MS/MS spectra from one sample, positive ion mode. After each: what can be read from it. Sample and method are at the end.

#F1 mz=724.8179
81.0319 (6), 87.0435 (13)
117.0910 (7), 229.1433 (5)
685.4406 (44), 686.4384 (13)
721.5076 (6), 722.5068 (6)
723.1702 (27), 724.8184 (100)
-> Fragments with one fitting formula: 117.0910 C6H13O2+, 87.0435 C4H7O2+. Eluted at 10.8 min.

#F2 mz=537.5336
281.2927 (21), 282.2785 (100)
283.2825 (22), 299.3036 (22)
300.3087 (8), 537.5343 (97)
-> Tentatively N-[2-(hexadecanoylamino)ethyl]hexadecanamide, CCCCCCCCCCCCCCCC(=O)NCCNC(=O)CCCCCCCCCCCCCCC or a related isomer (C34H68N2O2, [M+H]+). Class: Fatty Acyls. Eluted at 10.4 min.
Ranked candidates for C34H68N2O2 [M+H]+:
  N-[2-(hexadecanoylamino)ethyl]hexadecanamide, CCCCCCCCCCCCCCCC(=O)NCCNC(=O)CCCCCCCCCCCCCCC (0.68)
  not listed (0.32)
Annotated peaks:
  282.2785 = C18H36NO+
  537.5343 = precursor

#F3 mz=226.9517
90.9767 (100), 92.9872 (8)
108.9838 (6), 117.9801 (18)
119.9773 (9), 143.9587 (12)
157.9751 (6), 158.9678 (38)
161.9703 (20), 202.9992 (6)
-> Likely inorganic or metal-containing ion. Eluted at 10.6 min.

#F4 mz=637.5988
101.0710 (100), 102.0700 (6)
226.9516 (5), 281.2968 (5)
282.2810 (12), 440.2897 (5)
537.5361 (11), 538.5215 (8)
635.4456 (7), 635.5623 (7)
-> Likely inorganic or metal-containing ion. A better scan would help confirm this. Eluted at 10.5 min.

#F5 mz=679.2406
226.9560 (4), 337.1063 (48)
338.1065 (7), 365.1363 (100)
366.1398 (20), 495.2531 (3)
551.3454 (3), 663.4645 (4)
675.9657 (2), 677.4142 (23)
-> Tentative composition C35H35N8O5S+. A better scan would help confirm this. Eluted at 10.8 min.
Ranked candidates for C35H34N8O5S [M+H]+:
  [C-]#[N+]C(=Cc1cc2c(s1)-c1ccc(N(C)CCOC(=O)NCc3ccc(COc4nc(N)nc5nc[nH]c45)cc3)cc1C2(C)C)C(=O)OC (0.09)
  COC(=O)C(C#N)=Cc1cc2c(s1)-c1ccc(N(C)CCOC(=O)NCc3ccc(COc4nc(N)nc5nc[nH]c45)cc3)cc1C2(C)C (0.05)
  not listed (0.86)
Annotated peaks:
  338.1065 = C17H16N5OS+

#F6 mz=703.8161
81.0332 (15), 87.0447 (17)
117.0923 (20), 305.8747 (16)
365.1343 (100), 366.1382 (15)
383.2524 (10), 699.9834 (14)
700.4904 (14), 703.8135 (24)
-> Fragments with one fitting formula: 81.0332 C5H5O+. Eluted at 10.4 min.

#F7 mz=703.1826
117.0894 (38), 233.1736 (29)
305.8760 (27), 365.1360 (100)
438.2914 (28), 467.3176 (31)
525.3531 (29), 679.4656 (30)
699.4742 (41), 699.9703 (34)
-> No confident match or formula. Eluted at 10.6 min.

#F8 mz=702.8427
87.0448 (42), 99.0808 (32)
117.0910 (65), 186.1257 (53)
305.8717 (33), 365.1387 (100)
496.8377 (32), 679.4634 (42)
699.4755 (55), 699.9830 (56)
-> Fragments with one fitting formula: 117.0910 C6H13O2+, 99.0808 C6H11O+. Eluted at 10.5 min.

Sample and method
Organism: Homo sapiens
Acquired on: maXis
Material: feces
Title: Danone fermentation study
Tags: fecal, fermentation, fermented foods
Accession: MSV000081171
